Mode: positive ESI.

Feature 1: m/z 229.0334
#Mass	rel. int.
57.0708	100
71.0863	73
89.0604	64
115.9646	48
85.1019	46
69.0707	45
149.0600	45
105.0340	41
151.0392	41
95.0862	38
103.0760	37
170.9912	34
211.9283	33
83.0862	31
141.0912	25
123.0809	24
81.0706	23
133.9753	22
By mass alone: 89.0604 C4H9O2+. No confident formula. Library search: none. RT = 103 s

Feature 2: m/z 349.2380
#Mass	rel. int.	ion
149.0236	100	C8H5O3+
57.0708	52	C4H9+
85.1018	27	C6H13+
150.0269	5
90.9485	4
233.1063	2
209.9135	2
Tentatively 2-O-(8-methylnonyl) 1-O-propyl benzene-1,2-dicarboxylate, CCCOC(=O)c1ccccc1C(=O)OCCCCCCCC(C)C or a related isomer (C21H32O4, [M+H]+). Likely class: Benzene and substituted derivatives. Confidence 0.51. RT = 108 s

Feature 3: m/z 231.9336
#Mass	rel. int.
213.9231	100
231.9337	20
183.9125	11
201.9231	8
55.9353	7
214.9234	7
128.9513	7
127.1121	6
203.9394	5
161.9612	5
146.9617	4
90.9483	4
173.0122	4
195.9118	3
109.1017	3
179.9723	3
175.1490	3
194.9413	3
Likely inorganic or metal-containing ion. Confidence 0.80. RT = 107 s

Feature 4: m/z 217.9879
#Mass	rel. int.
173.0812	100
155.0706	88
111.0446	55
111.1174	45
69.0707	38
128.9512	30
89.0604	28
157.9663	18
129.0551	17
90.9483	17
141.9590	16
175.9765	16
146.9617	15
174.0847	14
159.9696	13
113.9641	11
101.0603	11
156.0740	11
Precursor loses C2H4O2 to 157.9663. No confident formula. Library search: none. RT = 110 s

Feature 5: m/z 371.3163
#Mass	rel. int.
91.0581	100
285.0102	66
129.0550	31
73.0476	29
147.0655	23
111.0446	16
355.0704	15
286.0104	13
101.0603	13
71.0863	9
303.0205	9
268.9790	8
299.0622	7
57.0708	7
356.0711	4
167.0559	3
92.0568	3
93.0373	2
The ion is C22H43O4+. Much of the strong signal is not assigned to this ion. RT = 105 s

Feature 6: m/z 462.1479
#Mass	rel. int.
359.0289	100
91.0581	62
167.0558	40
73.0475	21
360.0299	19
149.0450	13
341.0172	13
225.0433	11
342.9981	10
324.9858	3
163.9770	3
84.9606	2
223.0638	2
Likely siloxane background ion. Confidence 0.95. RT = 111 s

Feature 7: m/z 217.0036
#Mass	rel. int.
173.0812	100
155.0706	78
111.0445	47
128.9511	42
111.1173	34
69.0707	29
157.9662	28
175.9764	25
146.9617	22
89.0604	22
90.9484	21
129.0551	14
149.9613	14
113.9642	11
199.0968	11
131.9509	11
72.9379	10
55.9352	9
Likely inorganic or metal-containing ion. Confidence 0.80. RT = 107 s

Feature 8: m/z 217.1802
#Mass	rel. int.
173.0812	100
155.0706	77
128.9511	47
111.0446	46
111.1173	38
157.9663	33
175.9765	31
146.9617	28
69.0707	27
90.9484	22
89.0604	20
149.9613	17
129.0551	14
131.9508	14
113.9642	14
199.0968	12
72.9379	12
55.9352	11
C12H25O3+; most likely C12H24O3 as [M+H]+. No structure assigned. Much of the strong signal is not assigned to this ion. RT = 105 s

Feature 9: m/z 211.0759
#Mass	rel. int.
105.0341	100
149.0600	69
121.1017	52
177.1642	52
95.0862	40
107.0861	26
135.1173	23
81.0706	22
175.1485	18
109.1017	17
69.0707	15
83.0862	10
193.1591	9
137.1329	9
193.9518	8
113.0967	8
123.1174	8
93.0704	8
Tentative composition C14H11O2+. This spectrum alone may not be enough to confirm it. RT = 102 s

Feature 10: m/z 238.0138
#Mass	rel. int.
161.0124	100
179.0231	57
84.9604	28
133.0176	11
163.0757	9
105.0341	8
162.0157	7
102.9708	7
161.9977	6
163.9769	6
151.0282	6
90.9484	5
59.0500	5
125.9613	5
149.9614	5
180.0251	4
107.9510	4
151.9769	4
Likely calcium adduct ion: CaC8H7N4ONa+. Confidence 0.55. RT = 109 s

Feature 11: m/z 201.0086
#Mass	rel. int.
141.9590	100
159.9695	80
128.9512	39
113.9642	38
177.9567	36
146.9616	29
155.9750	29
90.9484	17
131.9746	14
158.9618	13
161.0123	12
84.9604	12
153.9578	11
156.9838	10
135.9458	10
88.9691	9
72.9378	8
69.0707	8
Likely inorganic or metal-containing ion. Confidence 0.80. RT = 109 s

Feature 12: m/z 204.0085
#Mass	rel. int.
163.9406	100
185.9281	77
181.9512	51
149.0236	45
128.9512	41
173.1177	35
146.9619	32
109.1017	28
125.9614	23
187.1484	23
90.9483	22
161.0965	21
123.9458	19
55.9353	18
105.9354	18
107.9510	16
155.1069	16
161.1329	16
Likely iron adduct ion: FeC6H12O4+. Confidence 0.91. RT = 102 s

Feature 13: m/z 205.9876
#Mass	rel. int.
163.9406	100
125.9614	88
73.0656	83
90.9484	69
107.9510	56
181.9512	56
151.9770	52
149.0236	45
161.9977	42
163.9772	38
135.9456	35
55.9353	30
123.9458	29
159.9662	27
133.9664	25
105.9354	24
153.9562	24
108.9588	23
Likely inorganic or metal-containing ion. Confidence 0.80. RT = 108 s

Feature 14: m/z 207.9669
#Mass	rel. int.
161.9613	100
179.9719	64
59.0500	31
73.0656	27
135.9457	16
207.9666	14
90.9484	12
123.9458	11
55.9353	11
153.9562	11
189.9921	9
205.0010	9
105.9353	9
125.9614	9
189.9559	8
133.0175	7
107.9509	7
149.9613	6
Likely inorganic or metal-containing ion. Confidence 0.80. RT = 104 s

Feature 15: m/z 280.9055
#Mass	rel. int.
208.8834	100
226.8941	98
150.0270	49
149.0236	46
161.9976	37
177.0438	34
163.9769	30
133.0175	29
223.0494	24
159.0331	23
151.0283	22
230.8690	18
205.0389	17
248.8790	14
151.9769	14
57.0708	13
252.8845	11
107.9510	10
Precursor loses CH4O to 248.8790. By mass alone: 57.0708 C4H9+. No confident formula. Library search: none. RT = 103 s

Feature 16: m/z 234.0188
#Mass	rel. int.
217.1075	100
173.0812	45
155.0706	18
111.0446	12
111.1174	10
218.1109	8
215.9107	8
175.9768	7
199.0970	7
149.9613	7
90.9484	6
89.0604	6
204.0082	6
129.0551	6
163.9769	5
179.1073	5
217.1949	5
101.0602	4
By mass alone: 129.0551 C6H9O3+, 111.0446 C6H7O2+. No confident formula. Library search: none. RT = 107 s

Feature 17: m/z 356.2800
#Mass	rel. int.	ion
161.0964	100	C11H13O+
249.1853	95
177.0913	48	C11H13O2+
176.1199	39	C12H16O+•
91.0580	36
150.0679	18	C9H10O2+•
286.0110	16
73.0475	12
115.0396	11	C5H7O3+
250.1870	10
162.0996	9
287.0076	9
160.1248	9
285.0104	7
57.0706	6	C4H9+
175.1120	6	C12H15O+
177.1263	3
92.0573	3
C20H38NO4+; most likely C20H34O4 as [M+NH4]+. No structure assigned. Confidence 0.75. RT = 108 s.
Ranked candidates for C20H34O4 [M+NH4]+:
- 1,4-bis(2-tert-butylperoxypropan-2-yl)benzene, CC(C)(C)OOC(C)(C)c1ccc(C(C)(C)OOC(C)(C)C)cc1, p=0.33
- not listed, p=0.67

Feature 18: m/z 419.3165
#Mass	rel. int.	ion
149.0236	100	C8H5O3+
71.0863	70	C5H11+
85.1019	35	C6H13+
57.0708	31	C4H9+
150.0266	4
C26H43O4+; most likely C26H42O4 as [M+H]+. No structure assigned. Likely class: Benzene and substituted derivatives. Confidence 0.99. RT = 106 s.
Ranked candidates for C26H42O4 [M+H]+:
- Diisononyl phthalate, CC(C)CCCCCCOC(=O)c1ccccc1C(=O)OCCCCCCC(C)C, p=0.30
- Bis(3,5,5-trimethylhexyl) phthalate, CC(CCOC(=O)c1ccccc1C(=O)OCCC(C)CC(C)(C)C)CC(C)(C)C, p=0.05
- bis(2,4-dimethylheptyl) benzene-1,2-dicarboxylate, CCCC(C)CC(C)COC(=O)c1ccccc1C(=O)OCC(C)CC(C)CCC, p=0.03
- not listed, p=0.62

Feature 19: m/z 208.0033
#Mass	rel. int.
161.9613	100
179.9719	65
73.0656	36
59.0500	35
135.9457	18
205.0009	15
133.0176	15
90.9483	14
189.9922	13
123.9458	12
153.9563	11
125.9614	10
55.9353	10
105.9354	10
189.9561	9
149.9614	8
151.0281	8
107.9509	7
Likely inorganic or metal-containing ion. Confidence 0.80. RT = 110 s

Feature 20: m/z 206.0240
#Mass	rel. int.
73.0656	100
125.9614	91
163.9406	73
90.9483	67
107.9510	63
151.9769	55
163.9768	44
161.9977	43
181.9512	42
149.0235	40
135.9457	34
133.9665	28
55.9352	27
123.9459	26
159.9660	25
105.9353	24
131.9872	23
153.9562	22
Likely inorganic or metal-containing ion. Confidence 0.80. RT = 105 s

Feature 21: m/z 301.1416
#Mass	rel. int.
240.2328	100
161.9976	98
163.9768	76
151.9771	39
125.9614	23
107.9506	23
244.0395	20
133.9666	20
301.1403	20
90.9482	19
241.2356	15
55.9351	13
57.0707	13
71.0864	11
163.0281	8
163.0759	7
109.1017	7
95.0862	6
The ion is C16H22NaO4+. Another ion of the same compound would help confirm this. Much of the strong signal is not assigned to this ion. RT = 103 s

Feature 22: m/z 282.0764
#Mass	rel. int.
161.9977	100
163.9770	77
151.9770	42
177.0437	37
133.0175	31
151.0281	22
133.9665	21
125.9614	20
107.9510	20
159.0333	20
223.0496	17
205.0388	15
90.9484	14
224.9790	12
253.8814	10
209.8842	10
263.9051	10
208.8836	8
No confident formula. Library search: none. RT = 106 s

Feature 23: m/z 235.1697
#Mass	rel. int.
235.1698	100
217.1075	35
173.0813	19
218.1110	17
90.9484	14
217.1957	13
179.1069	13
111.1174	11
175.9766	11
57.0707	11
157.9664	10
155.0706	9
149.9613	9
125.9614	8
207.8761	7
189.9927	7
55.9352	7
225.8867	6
C15H23O2+; most likely C15H22O2 as [M+H]+. No structure assigned. RT = 104 s

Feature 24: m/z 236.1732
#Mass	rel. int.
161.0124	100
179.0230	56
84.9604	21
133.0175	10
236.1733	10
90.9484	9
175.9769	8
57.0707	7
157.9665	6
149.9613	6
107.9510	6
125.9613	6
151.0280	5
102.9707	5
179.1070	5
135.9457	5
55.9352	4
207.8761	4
Tentative composition C15H23O2+. What was isolated is the M+1 isotope of that ion. RT = 103 s

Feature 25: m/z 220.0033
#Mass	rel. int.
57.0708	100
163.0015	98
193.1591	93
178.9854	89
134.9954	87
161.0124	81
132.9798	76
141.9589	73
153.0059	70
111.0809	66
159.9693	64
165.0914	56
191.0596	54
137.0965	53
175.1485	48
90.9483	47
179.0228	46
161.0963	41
No confident formula. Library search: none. RT = 110 s

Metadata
Source given for the study: environmental samples
Sample: method: amino acid targeted analysis; material: fracking fluid
Dataset: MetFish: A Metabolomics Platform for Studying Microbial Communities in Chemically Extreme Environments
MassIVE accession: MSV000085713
